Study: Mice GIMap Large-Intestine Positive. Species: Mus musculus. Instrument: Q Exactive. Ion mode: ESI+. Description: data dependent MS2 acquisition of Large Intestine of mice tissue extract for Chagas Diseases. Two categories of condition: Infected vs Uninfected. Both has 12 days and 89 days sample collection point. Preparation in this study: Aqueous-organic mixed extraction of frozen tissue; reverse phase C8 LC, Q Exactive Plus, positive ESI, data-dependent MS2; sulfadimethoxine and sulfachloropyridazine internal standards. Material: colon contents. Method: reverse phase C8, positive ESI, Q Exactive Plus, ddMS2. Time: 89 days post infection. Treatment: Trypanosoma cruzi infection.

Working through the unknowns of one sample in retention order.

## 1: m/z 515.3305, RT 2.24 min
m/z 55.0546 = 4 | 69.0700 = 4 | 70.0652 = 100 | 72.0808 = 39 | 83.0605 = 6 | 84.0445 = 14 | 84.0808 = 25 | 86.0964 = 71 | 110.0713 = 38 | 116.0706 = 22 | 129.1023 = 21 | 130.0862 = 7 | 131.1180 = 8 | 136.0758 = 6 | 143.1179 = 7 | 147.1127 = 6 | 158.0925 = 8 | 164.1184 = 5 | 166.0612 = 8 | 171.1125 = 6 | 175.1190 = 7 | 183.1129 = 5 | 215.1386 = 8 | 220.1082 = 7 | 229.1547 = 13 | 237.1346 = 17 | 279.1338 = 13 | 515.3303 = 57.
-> Tentative composition C22H43N8O6+. Estimated probability 0.52.
Assigned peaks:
- 55.0546 C4H7+
- 69.0700 C5H9+
- 70.0652 C4H8N+
- 72.0808 C4H10N+
- 83.0605 C4H7N2+
- 84.0445 C4H6NO+
- 84.0808 C5H10N+
- 86.0964 C5H12N+
- 110.0713 C5H8N3+
- 116.0706 C5H10NO2+
- 129.1023 C6H13N2O+
- 130.0862 C6H12NO2+
- 131.1180 C6H15N2O+
- 136.0758 C8H10NO+
- 143.1179 C7H15N2O+
- 147.1127 C6H15N2O2+
- 158.0925 C6H12N3O2+
- 164.1184 C9H14N3+
- 166.0612 C7H8N3O2+
- 171.1125 C8H15N2O2+
- 175.1190 C6H15N4O2+
- 183.1129 C9H15N2O2+
- 215.1386 C10H19N2O3+
- 220.1082 C11H14N3O2+
- 229.1547 C11H21N2O3+
- 237.1346 C11H17N4O2+
- 279.1338 C14H19N2O4+
- 515.3303 C22H43N8O6+ precursor

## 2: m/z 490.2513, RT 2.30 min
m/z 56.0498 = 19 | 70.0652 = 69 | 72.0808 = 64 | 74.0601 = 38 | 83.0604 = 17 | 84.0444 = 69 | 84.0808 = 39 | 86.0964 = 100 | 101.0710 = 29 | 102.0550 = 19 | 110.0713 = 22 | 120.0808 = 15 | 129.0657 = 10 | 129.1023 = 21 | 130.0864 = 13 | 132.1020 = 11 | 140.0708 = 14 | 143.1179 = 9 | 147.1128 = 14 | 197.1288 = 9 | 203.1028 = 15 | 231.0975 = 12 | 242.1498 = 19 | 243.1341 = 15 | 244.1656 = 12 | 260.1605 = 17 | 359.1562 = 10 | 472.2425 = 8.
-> Tentative composition C20H36N5O9+. Estimated probability 0.53.
Assigned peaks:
- 56.0498 C3H6N+
- 70.0652 C4H8N+
- 72.0808 C4H10N+
- 74.0601 C3H8NO+
- 83.0604 C4H7N2+
- 84.0444 C4H6NO+
- 84.0808 C5H10N+
- 86.0964 C5H12N+
- 101.0710 C4H9N2O+
- 102.0550 C4H8NO2+
- 110.0713 C5H8N3+
- 120.0808 C8H10N+
- 129.0657 C5H9N2O2+
- 129.1023 C6H13N2O+
- 130.0864 C6H12NO2+
- 132.1020 C6H14NO2+
- 140.0708 C7H10NO2+
- 143.1179 C7H15N2O+
- 147.1128 C6H15N2O2+
- 197.1288 C10H17N2O2+
- 203.1028 C8H15N2O4+
- 231.0975 C9H15N2O5+
- 242.1498 C11H20N3O3+
- 243.1341 C11H19N2O4+
- 244.1656 C11H22N3O3+
- 260.1605 C11H22N3O4+
- 359.1562 C14H23N4O7+

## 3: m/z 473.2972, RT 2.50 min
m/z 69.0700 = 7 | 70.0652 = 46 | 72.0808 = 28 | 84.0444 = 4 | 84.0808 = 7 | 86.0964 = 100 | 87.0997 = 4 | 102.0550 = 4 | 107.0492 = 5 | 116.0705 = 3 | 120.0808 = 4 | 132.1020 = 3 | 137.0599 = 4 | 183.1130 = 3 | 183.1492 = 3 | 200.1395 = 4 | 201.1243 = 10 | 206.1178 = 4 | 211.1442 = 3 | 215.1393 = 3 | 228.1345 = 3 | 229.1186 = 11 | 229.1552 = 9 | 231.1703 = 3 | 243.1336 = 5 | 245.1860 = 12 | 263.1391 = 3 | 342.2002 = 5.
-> Likely formula C22H40N4O7 ([M+H]+, ion C22H41N4O7+). Estimated probability 0.78.
Assigned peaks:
- 69.0700 C5H9+
- 70.0652 C4H8N+
- 72.0808 C4H10N+
- 84.0444 C4H6NO+
- 84.0808 C5H10N+
- 86.0964 C5H12N+
- 107.0492 C7H7O+
- 200.1395 C9H18N3O2+
- 201.1243 C9H17N2O3+
- 229.1186 C10H17N2O4+
- 229.1552 C11H21N2O3+
- 243.1336 C11H19N2O4+
- 245.1860 C12H25N2O3+

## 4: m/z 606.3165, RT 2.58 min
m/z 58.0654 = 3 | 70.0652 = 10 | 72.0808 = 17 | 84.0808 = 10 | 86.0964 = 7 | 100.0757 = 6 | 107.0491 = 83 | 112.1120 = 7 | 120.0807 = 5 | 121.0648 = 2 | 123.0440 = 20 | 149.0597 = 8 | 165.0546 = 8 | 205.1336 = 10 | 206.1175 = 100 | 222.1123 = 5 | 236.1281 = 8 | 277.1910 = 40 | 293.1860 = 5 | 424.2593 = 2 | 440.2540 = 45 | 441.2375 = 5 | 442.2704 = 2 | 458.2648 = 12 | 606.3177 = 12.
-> Tentative composition C34H44N3O7+. Estimated probability 0.62.
Assigned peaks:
- 70.0652 C4H8N+
- 72.0808 C4H10N+
- 84.0808 C5H10N+
- 86.0964 C5H12N+
- 100.0757 C5H10NO+
- 107.0491 C7H7O+
- 112.1120 C7H14N+
- 120.0807 C8H10N+
- 123.0440 C7H7O2+
- 149.0597 C9H9O2+
- 165.0546 C9H9O3+
- 205.1336 C12H17N2O+
- 206.1175 C12H16NO2+
- 222.1123 C12H16NO3+
- 236.1281 C13H18NO3+
- 277.1910 C16H25N2O2+
- 293.1860 C16H25N2O3+
- 440.2540 C25H34N3O4+
- 441.2375 C25H33N2O5+
- 458.2648 C25H36N3O5+
- 606.3177 C34H44N3O7+ precursor
Candidates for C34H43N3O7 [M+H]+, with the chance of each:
- O=C(CCc1ccc(O)cc1)NCCCCN(CCCNC(=O)CCc1ccc(O)cc1)C(=O)CCc1ccc(O)c(O)c1 (in silico), p=0.06
- O=C(CCc1ccc(O)c(O)c1)NCCCCN(CCCNC(=O)CCc1ccc(O)cc1)C(=O)CCc1ccc(O)cc1 (in silico), p=0.04
- something else, p=0.90

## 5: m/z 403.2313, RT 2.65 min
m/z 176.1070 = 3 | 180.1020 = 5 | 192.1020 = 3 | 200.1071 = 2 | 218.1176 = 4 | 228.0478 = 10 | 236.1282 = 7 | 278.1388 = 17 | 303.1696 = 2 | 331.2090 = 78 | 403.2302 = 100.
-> Likely formula C18H36O8 ([M+Na]+, ion C18H36NaO8+). This scan alone may not settle the call. Estimated probability 0.76.
Assigned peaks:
- 331.2090 C15H32NaO6+ (loss of C3H4O2)
- 403.2302 C18H36NaO8+ precursor
Candidates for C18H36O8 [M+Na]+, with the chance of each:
- CCC(C)COCCOCCOCCOCCOCCOCCC(=O)O, p=0.20
- CCCCCOCCOCCOCCOCCOCCOCCC(=O)O, p=0.16
- CC(O)COC(C)COC(C)COC(C)COC(C)COCCC(=O)O, p=0.04
- something else, p=0.60

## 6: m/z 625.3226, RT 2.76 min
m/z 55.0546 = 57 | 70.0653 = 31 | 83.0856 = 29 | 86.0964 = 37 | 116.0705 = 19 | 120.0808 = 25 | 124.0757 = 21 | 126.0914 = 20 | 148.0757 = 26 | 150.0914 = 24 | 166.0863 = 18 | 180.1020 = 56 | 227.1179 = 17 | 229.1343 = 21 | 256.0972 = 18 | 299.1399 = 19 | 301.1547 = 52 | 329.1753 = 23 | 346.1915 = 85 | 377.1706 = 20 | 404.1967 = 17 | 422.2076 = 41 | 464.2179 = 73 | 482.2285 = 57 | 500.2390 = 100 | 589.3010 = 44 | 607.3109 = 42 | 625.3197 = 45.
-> Tentative composition C33H45N4O8+. Estimated probability 0.69.
Assigned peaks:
- 55.0546 C4H7+
- 70.0653 C4H8N+
- 83.0856 C6H11+
- 86.0964 C5H12N+
- 116.0705 C5H10NO2+
- 120.0808 C8H10N+
- 124.0757 C7H10NO+
- 126.0914 C7H12NO+
- 148.0757 C9H10NO+
- 150.0914 C9H12NO+
- 166.0863 C9H12NO2+
- 180.1020 C10H14NO2+
- 227.1179 C14H15N2O+
- 229.1343 C14H17N2O+
- 256.0972 C15H14NO3+
- 299.1399 C17H19N2O3+
- 301.1547 C17H21N2O3+
- 346.1915 C22H24N3O+
- 377.1706 C19H25N2O6+
- 404.1967 C24H26N3O3+
- 422.2076 C24H28N3O4+
- 464.2179 C26H30N3O5+
- 482.2285 C26H32N3O6+
- 500.2390 C26H34N3O7+
- 589.3010 C33H41N4O6+ (loss of 2 H2O)
- 607.3109 C33H43N4O7+ (loss of H2O)
- 625.3197 C33H45N4O8+ precursor

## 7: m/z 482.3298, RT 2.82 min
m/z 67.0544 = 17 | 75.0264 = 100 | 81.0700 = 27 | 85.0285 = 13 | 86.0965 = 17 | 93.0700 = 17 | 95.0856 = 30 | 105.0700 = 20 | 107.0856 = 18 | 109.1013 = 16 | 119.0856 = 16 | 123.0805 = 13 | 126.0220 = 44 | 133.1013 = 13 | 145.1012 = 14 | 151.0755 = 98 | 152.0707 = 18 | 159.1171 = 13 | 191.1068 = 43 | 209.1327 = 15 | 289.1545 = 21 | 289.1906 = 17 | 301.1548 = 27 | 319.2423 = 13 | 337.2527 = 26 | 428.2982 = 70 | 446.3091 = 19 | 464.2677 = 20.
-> Tentatively CSCCNC(=O)CCC(C)C1CCC2C3C(O)CC4CC(O)CCC4(C)C3CC(O)C12C or a related isomer (C27H47NO4S, [M+H]+). Estimated probability 0.52.
Assigned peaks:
- 67.0544 C5H7+
- 75.0264 C3H7S+
- 81.0700 C6H9+
- 85.0285 C4H5O2+
- 86.0965 C5H12N+
- 93.0700 C7H9+
- 95.0856 C7H11+
- 105.0700 C8H9+
- 107.0856 C8H11+
- 109.1013 C8H13+
- 119.0856 C9H11+
- 123.0805 C8H11O+
- 126.0220 C2H8NO3S+
- 133.1013 C10H13+
- 145.1012 C11H13+
- 151.0755 C9H11O2+
- 152.0707 C8H10NO2+
- 159.1171 C12H15+
- 191.1068 C12H15O2+
- 209.1327 C16H17+
- 319.2423 C24H31+
- 337.2527 C24H33O+
- 428.2982 C27H42NOS+ (loss of 3 H2O)
- 446.3091 C27H44NO2S+ (loss of 2 H2O)
Candidates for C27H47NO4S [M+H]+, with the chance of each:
- CSCCNC(=O)CCC(C)C1CCC2C3C(O)CC4CC(O)CCC4(C)C3CC(O)C12C, p=0.40
- CSCCNC(=O)CCC(C)C1CCC2C3C(O)C(O)C4CC(O)CCC4(C)C3CCC12C, p=0.13
- something else, p=0.47

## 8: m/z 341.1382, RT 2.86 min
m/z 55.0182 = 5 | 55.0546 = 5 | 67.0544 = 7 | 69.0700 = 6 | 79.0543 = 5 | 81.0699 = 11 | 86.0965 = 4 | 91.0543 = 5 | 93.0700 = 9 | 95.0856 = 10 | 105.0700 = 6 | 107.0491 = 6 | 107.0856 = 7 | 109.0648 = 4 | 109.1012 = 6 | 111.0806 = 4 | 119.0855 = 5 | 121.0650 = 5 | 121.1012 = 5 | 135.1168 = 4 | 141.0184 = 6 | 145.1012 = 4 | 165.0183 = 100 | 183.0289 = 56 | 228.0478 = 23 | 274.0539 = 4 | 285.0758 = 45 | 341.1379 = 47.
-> [M+H]+ of C20H20O5; probably 6-Prenylnaringenin, CC(C)=CCc1c(O)cc2c(c1O)C(=O)CC(c1ccc(O)cc1)O2 or a near isomer. Class: Flavonoids. Estimated probability 0.82.
Assigned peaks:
- 55.0182 C3H3O+
- 55.0546 C4H7+
- 67.0544 C5H7+
- 69.0700 C5H9+
- 79.0543 C6H7+
- 81.0699 C6H9+
- 91.0543 C7H7+
- 93.0700 C7H9+
- 95.0856 C7H11+
- 105.0700 C8H9+
- 107.0491 C7H7O+
- 107.0856 C8H11+
- 109.0648 C7H9O+
- 109.1012 C8H13+
- 111.0806 C7H11O+
- 119.0855 C9H11+
- 121.0650 C8H9O+
- 121.1012 C9H13+
- 141.0184 C6H5O4+
- 165.0183 C8H5O4+
- 183.0289 C8H7O5+
- 285.0758 C16H13O5+ (loss of C4H8)
- 341.1379 C20H21O5+ precursor
Candidates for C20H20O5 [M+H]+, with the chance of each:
- 8-Prenylnaringenin, CC(C)=CCc1c(O)cc(O)c2c1OC(c1ccc(O)cc1)CC2=O, p=0.30
- 6-Prenylnaringenin, CC(C)=CCc1c(O)cc2c(c1O)C(=O)CC(c1ccc(O)cc1)O2, p=0.21
- something else, p=0.49

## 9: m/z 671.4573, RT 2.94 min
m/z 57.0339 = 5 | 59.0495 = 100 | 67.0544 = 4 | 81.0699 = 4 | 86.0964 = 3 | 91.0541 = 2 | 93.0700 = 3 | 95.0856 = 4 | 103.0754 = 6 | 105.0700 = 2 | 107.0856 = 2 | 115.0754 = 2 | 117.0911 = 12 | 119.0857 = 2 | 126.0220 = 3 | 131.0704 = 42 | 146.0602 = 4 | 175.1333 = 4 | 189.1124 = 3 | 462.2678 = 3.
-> Tentative composition C33H67O13+. This ion alone may not settle the call. Estimated probability 0.89.
Assigned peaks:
- 57.0339 C3H5O+
- 59.0495 C3H7O+
- 81.0699 C6H9+
- 103.0754 C5H11O2+
- 117.0911 C6H13O2+
- 131.0704 C6H11O3+
- 175.1333 C9H19O3+

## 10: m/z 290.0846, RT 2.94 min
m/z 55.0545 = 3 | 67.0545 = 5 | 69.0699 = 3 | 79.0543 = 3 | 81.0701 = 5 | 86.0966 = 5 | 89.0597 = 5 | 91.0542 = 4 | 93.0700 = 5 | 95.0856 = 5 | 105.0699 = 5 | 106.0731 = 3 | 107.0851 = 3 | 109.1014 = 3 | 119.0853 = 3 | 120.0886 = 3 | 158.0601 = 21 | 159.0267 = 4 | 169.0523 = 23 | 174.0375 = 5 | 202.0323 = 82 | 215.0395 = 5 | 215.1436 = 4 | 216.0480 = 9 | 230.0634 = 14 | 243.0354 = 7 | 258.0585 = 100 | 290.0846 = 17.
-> Likely formula C15H15NO3S ([M+H]+, ion C15H16NO3S+). Estimated probability 0.77.
Assigned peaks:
- 67.0545 C5H7+
- 81.0701 C6H9+
- 93.0700 C7H9+
- 95.0856 C7H11+
- 105.0699 C8H9+
- 158.0601 C10H8NO+
- 159.0267 C10H7S+
- 169.0523 C11H7NO+•
- 174.0375 C10H8NS+
- 202.0323 C11H8NOS+ (loss of C4H8O2)
- 216.0480 C12H10NOS+ (loss of C3H6O2)
- 230.0634 C13H12NOS+ (loss of C2H4O2)
- 258.0585 C14H12NO2S+ (loss of CH4O)
- 290.0846 C15H16NO3S+ precursor

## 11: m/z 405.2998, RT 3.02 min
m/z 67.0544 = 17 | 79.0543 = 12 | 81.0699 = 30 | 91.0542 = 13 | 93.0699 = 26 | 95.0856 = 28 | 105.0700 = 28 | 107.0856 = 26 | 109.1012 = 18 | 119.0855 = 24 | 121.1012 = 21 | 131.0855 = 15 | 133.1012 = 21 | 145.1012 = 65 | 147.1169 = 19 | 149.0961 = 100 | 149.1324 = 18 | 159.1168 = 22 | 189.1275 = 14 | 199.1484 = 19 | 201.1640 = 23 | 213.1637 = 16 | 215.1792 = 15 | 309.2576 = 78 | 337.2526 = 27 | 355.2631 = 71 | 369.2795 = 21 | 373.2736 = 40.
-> methyl (3alpha)-3-hydroxy-12-oxocholan-24-oate, COC(=O)CCC(C)C1CCC2C3CCC4CC(O)CCC4(C)C3CC(=O)C12C or a close isomer (C25H40O4, [M+H]+). This scan alone may not settle the call. Estimated probability 0.91.
Assigned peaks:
- 67.0544 C5H7+
- 79.0543 C6H7+
- 81.0699 C6H9+
- 91.0542 C7H7+
- 93.0699 C7H9+
- 95.0856 C7H11+
- 105.0700 C8H9+
- 107.0856 C8H11+
- 109.1012 C8H13+
- 119.0855 C9H11+
- 121.1012 C9H13+
- 131.0855 C10H11+
- 133.1012 C10H13+
- 145.1012 C11H13+
- 147.1169 C11H15+
- 149.0961 C10H13O+
- 149.1324 C11H17+
- 159.1168 C12H15+
- 189.1275 C13H17O+
- 199.1484 C15H19+
- 201.1640 C15H21+
- 213.1637 C16H21+
- 215.1792 C16H23+
- 309.2576 C23H33+ (loss of C2H8O4)
- 337.2526 C24H33O+ (loss of CH8O3)
- 355.2631 C24H35O2+ (loss of CH6O2)
- 369.2795 C25H37O2+ (loss of 2 H2O)
- 373.2736 C24H37O3+ (loss of CH4O)
Candidates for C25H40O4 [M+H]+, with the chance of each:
- methyl (3alpha)-3-hydroxy-12-oxocholan-24-oate, COC(=O)CCC(C)C1CCC2C3CCC4CC(O)CCC4(C)C3CC(=O)C12C, p=0.48
- COC1CCC2(C)C(CCC3C2CC(=O)C2(C)C(C(C)CCC(=O)O)CCC32)C1, p=0.08
- COC(=O)CCC(C)C1CCC2C3CCC4CCCCC4(C)C3C(O)C(=O)C12C, p=0.07
- COC(=O)CCC(C)C1CCC2C3C(=O)CC4CC(O)CCC4(C)C3CCC12C, p=0.04
- something else, p=0.33

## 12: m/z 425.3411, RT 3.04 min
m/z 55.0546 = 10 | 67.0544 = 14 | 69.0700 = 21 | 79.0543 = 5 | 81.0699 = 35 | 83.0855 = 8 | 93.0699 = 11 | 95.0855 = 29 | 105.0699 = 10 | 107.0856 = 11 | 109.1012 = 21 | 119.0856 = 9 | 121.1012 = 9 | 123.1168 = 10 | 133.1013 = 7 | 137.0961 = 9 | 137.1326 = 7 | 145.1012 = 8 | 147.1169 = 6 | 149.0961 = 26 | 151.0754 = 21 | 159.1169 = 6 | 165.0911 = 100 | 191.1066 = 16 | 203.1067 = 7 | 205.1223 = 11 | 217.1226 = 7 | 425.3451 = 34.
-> Tentatively alpha-Tocotrienol, CC(C)=CCCC(C)=CCCC(C)=CCCC1(C)CCc2c(C)c(O)c(C)c(C)c2O1 (C29H44O2, [M+H]+). Class: Prenol lipids. Estimated probability 0.65.
Assigned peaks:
- 55.0546 C4H7+
- 67.0544 C5H7+
- 69.0700 C5H9+
- 79.0543 C6H7+
- 81.0699 C6H9+
- 83.0855 C6H11+
- 93.0699 C7H9+
- 95.0855 C7H11+
- 105.0699 C8H9+
- 107.0856 C8H11+
- 109.1012 C8H13+
- 119.0856 C9H11+
- 121.1012 C9H13+
- 123.1168 C9H15+
- 133.1013 C10H13+
- 137.0961 C9H13O+
- 137.1326 C10H17+
- 145.1012 C11H13+
- 147.1169 C11H15+
- 149.0961 C10H13O+
- 151.0754 C9H11O2+
- 159.1169 C12H15+
- 165.0911 C10H13O2+
- 191.1066 C12H15O2+
- 203.1067 C13H15O2+
- 205.1223 C13H17O2+
- 217.1226 C14H17O2+
- 425.3451 C29H45O2+ precursor
Candidates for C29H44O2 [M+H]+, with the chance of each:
- alpha-Tocotrienol, CC(C)=CCCC(C)=CCCC(C)=CCCC1(C)CCc2c(C)c(O)c(C)c(C)c2O1, p=0.65
- C=CC(=C(C)CCC=C(C)CCCC(C)C)C1(C)CCc2c(C)c(O)c(C)c(C)c2O1, p=0.03
- something else, p=0.32

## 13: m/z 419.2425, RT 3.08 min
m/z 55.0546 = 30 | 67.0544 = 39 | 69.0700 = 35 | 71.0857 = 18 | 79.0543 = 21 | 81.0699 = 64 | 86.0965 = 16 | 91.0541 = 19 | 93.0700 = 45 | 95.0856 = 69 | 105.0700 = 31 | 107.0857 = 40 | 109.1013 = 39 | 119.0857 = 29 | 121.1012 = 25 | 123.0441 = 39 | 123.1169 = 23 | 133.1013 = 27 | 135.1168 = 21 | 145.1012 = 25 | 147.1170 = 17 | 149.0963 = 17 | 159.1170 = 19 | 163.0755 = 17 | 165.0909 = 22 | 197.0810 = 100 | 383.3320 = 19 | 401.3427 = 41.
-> Fragments with one fitting formula: 159.1170 C12H15+, 149.0963 C10H13O+, 147.1170 C11H15+, 145.1012 C11H13+, 135.1168 C10H15+, 133.1013 C10H13+, 123.1169 C9H15+, 123.0441 C7H7O2+, 121.1012 C9H13+, 119.0857 C9H11+, 109.1013 C8H13+, 107.0857 C8H11+, 105.0700 C8H9+, 95.0856 C7H11+, 93.0700 C7H9+, 91.0541 C7H7+, 86.0965 C5H12N+, 81.0699 C6H9+, 79.0543 C6H7+, 71.0857 C5H11+, 69.0700 C5H9+, 67.0544 C5H7+, 55.0546 C4H7+. No formula scored well. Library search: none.

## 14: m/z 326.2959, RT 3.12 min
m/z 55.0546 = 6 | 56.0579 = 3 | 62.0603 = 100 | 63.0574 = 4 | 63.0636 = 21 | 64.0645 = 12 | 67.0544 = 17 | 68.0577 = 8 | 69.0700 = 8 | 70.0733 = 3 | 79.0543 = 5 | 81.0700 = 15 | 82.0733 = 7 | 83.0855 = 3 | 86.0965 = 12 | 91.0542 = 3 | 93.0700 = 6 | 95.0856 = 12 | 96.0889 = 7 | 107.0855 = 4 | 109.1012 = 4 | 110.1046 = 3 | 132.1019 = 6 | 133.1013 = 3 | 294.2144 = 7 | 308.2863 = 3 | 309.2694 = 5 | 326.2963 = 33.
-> Fragments with one fitting formula: 95.0856 C7H11+, 93.0700 C7H9+, 86.0965 C5H12N+, 81.0700 C6H9+, 79.0543 C6H7+, 69.0700 C5H9+, 67.0544 C5H7+, 62.0603 C2H8NO+, 55.0546 C4H7+. No formula scored well. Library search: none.

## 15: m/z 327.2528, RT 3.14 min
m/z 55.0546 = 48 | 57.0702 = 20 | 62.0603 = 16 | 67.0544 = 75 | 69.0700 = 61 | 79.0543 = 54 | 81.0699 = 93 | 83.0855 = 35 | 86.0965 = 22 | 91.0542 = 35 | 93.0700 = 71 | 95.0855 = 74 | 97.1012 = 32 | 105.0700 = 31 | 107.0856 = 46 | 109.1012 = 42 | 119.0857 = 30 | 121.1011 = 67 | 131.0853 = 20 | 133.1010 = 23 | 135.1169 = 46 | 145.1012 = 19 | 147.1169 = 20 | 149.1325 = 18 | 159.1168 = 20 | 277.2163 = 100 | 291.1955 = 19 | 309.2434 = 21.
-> Neutral losses: H2O to 309.2434. Fragments with one fitting formula: 149.1325 C11H17+, 135.1169 C10H15+, 121.1011 C9H13+, 119.0857 C9H11+, 109.1012 C8H13+, 107.0856 C8H11+, 105.0700 C8H9+, 97.1012 C7H13+, 95.0855 C7H11+, 93.0700 C7H9+, 91.0542 C7H7+, 86.0965 C5H12N+, 83.0855 C6H11+, 81.0699 C6H9+, 79.0543 C6H7+, 69.0700 C5H9+, 67.0544 C5H7+, 62.0603 C2H8NO+, 57.0702 C4H9+, 55.0546 C4H7+. No formula scored well. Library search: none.

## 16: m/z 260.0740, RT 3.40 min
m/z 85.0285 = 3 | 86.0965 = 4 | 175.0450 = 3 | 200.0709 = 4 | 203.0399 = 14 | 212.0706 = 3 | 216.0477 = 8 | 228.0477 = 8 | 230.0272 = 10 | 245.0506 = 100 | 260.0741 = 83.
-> Likely formula C14H13NO2S ([M+H]+, ion C14H14NO2S+). Estimated probability 0.85.
Assigned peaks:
- 203.0399 C11H9NOS+•
- 216.0477 C12H10NOS+ (loss of C2H4O)
- 228.0477 C13H10NOS+ (loss of CH4O)
- 230.0272 C12H8NO2S+ (loss of C2H6)
- 245.0506 C13H11NO2S+•
- 260.0741 C14H14NO2S+ precursor

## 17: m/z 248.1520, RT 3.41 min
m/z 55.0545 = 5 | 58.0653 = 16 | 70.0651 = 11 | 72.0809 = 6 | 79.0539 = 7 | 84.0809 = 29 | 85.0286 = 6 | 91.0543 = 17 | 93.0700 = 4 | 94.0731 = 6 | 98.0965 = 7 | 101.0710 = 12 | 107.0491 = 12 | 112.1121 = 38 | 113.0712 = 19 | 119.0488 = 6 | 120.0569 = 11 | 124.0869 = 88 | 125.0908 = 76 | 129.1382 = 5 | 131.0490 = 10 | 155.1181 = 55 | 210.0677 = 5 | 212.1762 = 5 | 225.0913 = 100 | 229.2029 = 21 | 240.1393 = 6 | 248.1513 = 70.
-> Fragments with one fitting formula: 155.1181 C8H15N2O+, 124.0869 C6H10N3+, 113.0712 C5H9N2O+, 112.1121 C7H14N+, 101.0710 C4H9N2O+, 98.0965 C6H12N+, 84.0809 C5H10N+, 72.0809 C4H10N+, 70.0651 C4H8N+, 58.0653 C3H8N+, 55.0545 C4H7+. No formula scored well. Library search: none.

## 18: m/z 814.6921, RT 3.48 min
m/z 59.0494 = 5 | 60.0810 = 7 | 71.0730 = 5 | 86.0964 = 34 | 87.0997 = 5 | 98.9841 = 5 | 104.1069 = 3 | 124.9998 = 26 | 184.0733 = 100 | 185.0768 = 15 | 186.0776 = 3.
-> Fragments with one fitting formula: 86.0964 C5H12N+, 60.0810 C3H10N+. No formula scored well. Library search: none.

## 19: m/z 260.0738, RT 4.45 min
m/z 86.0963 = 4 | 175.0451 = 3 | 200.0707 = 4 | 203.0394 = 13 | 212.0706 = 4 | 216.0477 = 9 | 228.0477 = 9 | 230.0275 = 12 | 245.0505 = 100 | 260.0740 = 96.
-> Likely formula C14H13NO2S ([M+H]+, ion C14H14NO2S+). Estimated probability 0.85.
Assigned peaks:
- 203.0394 C11H9NOS+•
- 212.0706 C13H10NO2+ (loss of CH4S)
- 216.0477 C12H10NOS+ (loss of C2H4O)
- 228.0477 C13H10NOS+ (loss of CH4O)
- 230.0275 C12H8NO2S+ (loss of C2H6)
- 245.0505 C13H11NO2S+•
- 260.0740 C14H14NO2S+ precursor
